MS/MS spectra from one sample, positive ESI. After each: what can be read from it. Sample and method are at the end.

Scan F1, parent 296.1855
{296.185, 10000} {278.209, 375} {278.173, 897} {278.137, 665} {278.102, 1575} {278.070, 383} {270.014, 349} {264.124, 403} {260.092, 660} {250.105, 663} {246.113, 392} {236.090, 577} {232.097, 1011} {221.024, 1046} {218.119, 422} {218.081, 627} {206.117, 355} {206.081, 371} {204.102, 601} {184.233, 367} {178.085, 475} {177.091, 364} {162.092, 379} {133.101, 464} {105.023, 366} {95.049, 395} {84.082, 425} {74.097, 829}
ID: Best ion formula, uncertain: C16H26NO4+. Retention time: 2.2 min.

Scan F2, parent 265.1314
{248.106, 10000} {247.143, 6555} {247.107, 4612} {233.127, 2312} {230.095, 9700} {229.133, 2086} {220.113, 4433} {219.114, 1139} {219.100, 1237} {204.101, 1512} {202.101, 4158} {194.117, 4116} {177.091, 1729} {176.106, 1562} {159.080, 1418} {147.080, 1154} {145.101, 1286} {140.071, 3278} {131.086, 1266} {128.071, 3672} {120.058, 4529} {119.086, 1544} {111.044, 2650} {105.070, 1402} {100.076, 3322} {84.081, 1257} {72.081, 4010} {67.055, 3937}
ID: Neutral losses: NH3 to 248.106, H2O + NH3 to 230.095. Low-mass fragments fit 145.101 C11H13+, 140.071 C7H10NO2+, 131.086 C10H11+, 128.071 C6H10NO2+, 119.086 C9H11+, 105.070 C8H9+, 100.076 C5H10NO+, 84.081 C5H10N+, 67.055 C5H7+. No confident formula. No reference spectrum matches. Retention time: 2.1 min.

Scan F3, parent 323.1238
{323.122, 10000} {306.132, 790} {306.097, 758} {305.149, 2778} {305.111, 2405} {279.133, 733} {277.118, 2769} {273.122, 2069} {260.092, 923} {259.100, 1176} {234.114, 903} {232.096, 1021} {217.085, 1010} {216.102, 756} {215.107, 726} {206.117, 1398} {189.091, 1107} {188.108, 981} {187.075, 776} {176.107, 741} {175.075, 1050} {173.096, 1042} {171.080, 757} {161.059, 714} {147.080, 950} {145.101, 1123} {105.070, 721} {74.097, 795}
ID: Neutral losses: CH2O2 to 277.118. Low-mass fragments fit 147.080 C10H11O+, 105.070 C8H9+, 74.097 C4H12N+. No confident formula. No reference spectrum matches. Retention time: 2.3 min.

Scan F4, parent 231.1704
{231.171, 501}(C11H23N2O3+ (precursor)) {219.924, 693} {214.144, 10000}(C11H20NO3+ (loss of NH3)) {213.159, 1334}(C11H21N2O2+ (loss of H2O)) {207.982, 480} {203.106, 249} {203.071, 289} {196.133, 7505}(C11H18NO2+ (loss of H2O + NH3)) {185.096, 357} {171.081, 316} {170.118, 2261}(C9H16NO2+ (loss of C2H7NO)) {168.139, 281} {161.097, 256} {157.101, 290} {153.091, 448}(C9H13O2+ (loss of C2H10N2O)) {152.107, 442}(C9H14NO+ (loss of C2H9NO2)) {142.123, 439}(C8H16NO+ (loss of C3H7NO2)) {135.080, 668}(C9H11O+ (loss of C2H12N2O2)) {131.086, 277} {125.096, 754}(C8H13O+) {124.112, 1116}(C8H14N+) {107.086, 792}(C8H11+) {97.102, 704}(C7H13+) {83.086, 361} {81.070, 265} {79.055, 326} {67.055, 252} {62.061, 3428}(C2H8NO+)
ID: Tentatively N'-(2-hydroxyethyl)nonanediamide, NC(=O)CCCCCCCC(=O)NCCO (C11H22N2O3, [M+H]+). Estimated probability 0.52. Retention time: 2.3 min.
Candidates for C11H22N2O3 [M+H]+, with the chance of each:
0.52 N'-(2-hydroxyethyl)nonanediamide, NC(=O)CCCCCCCC(=O)NCCO
0.48 something else

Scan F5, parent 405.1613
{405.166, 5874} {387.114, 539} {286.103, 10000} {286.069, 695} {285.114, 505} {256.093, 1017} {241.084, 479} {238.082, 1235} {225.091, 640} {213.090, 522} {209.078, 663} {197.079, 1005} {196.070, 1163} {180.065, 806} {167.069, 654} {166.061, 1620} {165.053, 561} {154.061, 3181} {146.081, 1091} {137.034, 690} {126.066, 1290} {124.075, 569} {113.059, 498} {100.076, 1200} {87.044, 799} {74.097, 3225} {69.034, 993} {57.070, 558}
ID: Low-mass fragments fit 154.061 C6H8N3O2+, 146.081 C6H12NO3+, 137.034 C6H5N2O2+, 100.076 C5H10NO+, 87.044 C4H7O2+, 74.097 C4H12N+, 69.034 C4H5O+, 57.070 C4H9+. No confident formula. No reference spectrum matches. Retention time: 2.3 min.

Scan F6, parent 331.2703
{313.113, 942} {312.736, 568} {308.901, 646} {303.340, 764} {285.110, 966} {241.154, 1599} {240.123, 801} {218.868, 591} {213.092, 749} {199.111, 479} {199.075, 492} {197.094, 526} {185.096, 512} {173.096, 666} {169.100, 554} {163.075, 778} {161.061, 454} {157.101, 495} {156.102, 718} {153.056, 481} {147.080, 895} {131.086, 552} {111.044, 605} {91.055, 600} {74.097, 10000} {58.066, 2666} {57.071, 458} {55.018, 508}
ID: Low-mass fragments fit 156.102 C8H14NO2+, 131.086 C10H11+, 111.044 C6H7O2+, 74.097 C4H12N+, 55.018 C3H3O+. Tentative formulas, best first: C16H35N4O3+ (score 0.11, explains 40%). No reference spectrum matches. Retention time: 2.3 min.

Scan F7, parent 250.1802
{250.180, 8828}(C15H24NO2+ (precursor)) {232.133, 183} {232.096, 234} {222.114, 152} {218.080, 182} {204.102, 255} {204.065, 165} {190.087, 145} {176.071, 175} {158.118, 3596}(C8H16NO2+ (loss of C7H8)) {133.101, 118} {91.055, 10000}(C7H7+) {80.919, 115} {58.066, 1091}(C3H8N+) {57.944, 104}
ID: C15H24NO2+; most likely C15H24NO2 as [M]+. No structure assigned. Estimated probability 0.90. Retention time: 2.3 min.
Candidates, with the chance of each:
0.21 C[N+](C)(CCCCCC(=O)O)Cc1ccccc1 as [M]+ (in silico)
0.03 8-(benzylamino)octanoic acid, O=C(O)CCCCCCCNCc1ccccc1 as [M+H]+
0.76 something else

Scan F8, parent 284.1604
{284.160, 10000}(C13H22N3O4+ (precursor)) {266.150, 3511}(C13H20N3O3+ (loss of H2O)) {266.100, 569} {252.160, 829} {248.165, 600} {248.139, 626} {240.170, 552}(C12H22N3O2+ (loss of CO2)) {240.133, 600} {238.106, 606} {238.080, 331} {224.164, 493} {224.127, 311} {220.096, 722} {210.185, 957} {206.152, 398} {206.082, 385}(C11H12NO3+ (loss of C2H10N2O)) {192.101, 480}(C11H14NO2+ (loss of C2H8N2O2)) {176.106, 350} {175.075, 350} {170.092, 1659}(C7H12N3O2+) {156.077, 622}(C6H10N3O2+) {138.066, 299}(C6H8N3O+) {126.102, 358}(C6H12N3+) {111.043, 338}(C6H7O2+) {110.072, 513}(C5H8N3+) {107.086, 341}(C8H11+) {97.065, 381}(C6H9O+) {60.056, 940}
ID: Best ion formula, uncertain: C13H22N3O4+. Another ion of the same compound would help confirm this. Estimated probability 0.51. Retention time: 2.3 min.

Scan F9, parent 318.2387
{300.197, 163} {300.092, 201} {245.150, 2886}(C11H21N2O4+ (loss of C4H11N)) {228.123, 7451} {213.124, 503} {200.128, 825}(C10H18NO3+) {196.097, 3044} {178.086, 6943} {175.851, 172} {168.101, 203} {152.107, 898}(C9H14NO+) {150.091, 2407}(C9H12NO+) {128.071, 1418}(C6H10NO2+) {118.086, 651}(C5H12NO2+) {115.039, 195} {114.092, 770}(C6H12NO+) {111.044, 370} {101.060, 1498}(C5H9O2+) {100.076, 605}(C5H10NO+) {86.061, 5317}(C4H8NO+) {74.097, 10000}(C4H12N+) {57.071, 895}(C4H9+) {51.996, 127}
ID: Best ion formula, uncertain: C15H32N3O4+. Estimated probability 0.54. Retention time: 2.1 min.

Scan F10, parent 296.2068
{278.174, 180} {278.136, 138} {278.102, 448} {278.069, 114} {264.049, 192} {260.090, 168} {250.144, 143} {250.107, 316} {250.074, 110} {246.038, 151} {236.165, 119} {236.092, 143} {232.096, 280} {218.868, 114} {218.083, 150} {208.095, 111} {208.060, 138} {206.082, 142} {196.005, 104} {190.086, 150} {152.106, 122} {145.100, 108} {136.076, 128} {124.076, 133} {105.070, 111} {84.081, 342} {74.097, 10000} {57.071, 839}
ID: Low-mass fragments fit 74.097 C4H12N+. Tentative formulas, best first: C13H30NO6+ (score 0.47, explains 41%). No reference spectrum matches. Retention time: 2.1 min.

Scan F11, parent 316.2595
{286.945, 208} {256.116, 203} {244.138, 175} {243.170, 1829}(C12H23N2O3+ (loss of C4H11N)) {226.144, 10000} {208.132, 231} {198.149, 3477}(C11H20NO2+) {136.075, 206} {128.071, 934}(C6H10NO2+) {124.076, 254} {116.107, 834}(C6H14NO+) {111.044, 255} {100.076, 458}(C5H10NO+) {99.081, 523}(C6H11O+) {98.097, 2386}(C6H12N+) {87.044, 238} {85.065, 306} {81.070, 485}(C6H9+) {74.097, 9458}(C4H12N+) {57.071, 696}(C4H9+)
ID: Best ion formula, uncertain: C16H34N3O3+. Another ion of the same compound would help confirm this. Estimated probability 0.56. Retention time: 2.3 min.

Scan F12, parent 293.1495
{293.151, 10000}(C15H21N2O4+ (precursor)) {276.123, 792}(C15H18NO4+ (loss of NH3)) {275.139, 3833}(C15H19N2O3+ (loss of H2O)) {275.102, 1389} {261.124, 625}(C14H17N2O3+ (loss of CH4O)) {248.128, 870}(C14H18NO3+ (loss of CH3NO)) {247.144, 707}(C14H19N2O2+ (loss of CH2O2)) {247.103, 707} {233.084, 520} {229.087, 662}(C14H13O3+ (loss of CH8N2O)) {204.103, 627}(C12H14NO2+ (loss of C3H7NO2)) {202.124, 593}(C13H16NO+ (loss of C2H5NO3)) {201.091, 651}(C13H13O2+ (loss of C2H8N2O2)) {187.075, 671}(C12H11O2+) {177.091, 558}(C11H13O2+) {173.097, 776}(C12H13O+) {162.092, 534}(C10H12NO+) {161.096, 927}(C11H13O+) {159.081, 997}(C11H11O+) {147.080, 624}(C10H11O+) {145.102, 597}(C11H13+) {137.060, 540}(C8H9O2+) {133.101, 629}(C10H13+) {124.076, 786}(C7H10NO+) {122.060, 613}(C7H8NO+) {110.061, 1080}(C6H8NO+) {109.065, 525}(C7H9O+) {105.070, 577}(C8H9+)
ID: C15H21N2O4+; most likely C15H20N2O4 as [M+H]+. No structure assigned. This scan alone may not settle the call. Estimated probability 0.73. Retention time: 2.3 min.

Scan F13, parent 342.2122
{324.144, 1296} {324.107, 1722} {306.098, 1400} {296.113, 1682} {282.097, 760} {278.135, 748} {278.102, 2175} {264.085, 761} {250.107, 1089} {236.092, 840} {234.111, 676} {228.170, 883} {220.098, 885} {208.096, 712} {193.086, 668} {173.060, 609}(C11H9O2+) {168.939, 638} {161.096, 819}(C11H13O+) {149.059, 682}(C9H9O2+) {138.092, 564} {119.086, 923}(C9H11+) {109.029, 563}(C6H5O2+) {103.039, 833}(C4H7O3+) {100.021, 567} {89.060, 690}(C4H9O2+) {87.044, 1121}(C4H7O2+) {74.097, 10000} {57.071, 1343}(C4H9+)
ID: Best ion formula, uncertain: C14H32NO8+. This scan alone may not settle the call. Estimated probability 0.84. Retention time: 2.3 min.

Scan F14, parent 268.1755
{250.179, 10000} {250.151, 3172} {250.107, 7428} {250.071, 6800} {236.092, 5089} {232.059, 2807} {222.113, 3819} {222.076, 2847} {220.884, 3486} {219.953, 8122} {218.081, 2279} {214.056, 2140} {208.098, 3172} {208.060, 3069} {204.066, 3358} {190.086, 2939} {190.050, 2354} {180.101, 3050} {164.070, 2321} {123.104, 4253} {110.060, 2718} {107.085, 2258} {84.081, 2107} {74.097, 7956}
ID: Low-mass fragments fit 74.097 C4H12N+. No confident formula. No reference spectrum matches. Retention time: 2.1 min.

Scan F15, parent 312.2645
{312.264, 10000}(C17H34N3O2+ (precursor)) {295.240, 294}(C17H31N2O2+ (loss of NH3)) {294.133, 506} {294.097, 1154} {276.089, 324} {266.102, 866} {252.086, 346} {248.092, 980} {227.175, 387}(C12H23N2O2+ (loss of C5H11N)) {220.096, 427} {218.058, 1353} {209.164, 613} {194.117, 322} {185.200, 484} {177.091, 306} {176.106, 345} {168.175, 3901}(C11H22N+) {163.075, 284}(C10H11O2+) {133.101, 398}(C10H13+) {128.070, 416}(C6H10NO2+) {111.044, 504}(C6H7O2+) {105.070, 334}(C8H9+) {100.112, 3669}(C6H14N+) {100.076, 354}(C5H10NO+) {98.097, 370}(C6H12N+) {98.060, 331}(C5H8NO+) {83.086, 352}(C6H11+) {74.097, 1625}(C4H12N+)
ID: Best ion formula, uncertain: C17H34N3O2+. Estimated probability 0.82. Retention time: 2.2 min.

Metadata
Source given for the study: environmental samples
Acquired on: Q Exactive
Setting: shipboard incubation experiment
Method: LC-MS/MS positive mode, Q Exactive
Material: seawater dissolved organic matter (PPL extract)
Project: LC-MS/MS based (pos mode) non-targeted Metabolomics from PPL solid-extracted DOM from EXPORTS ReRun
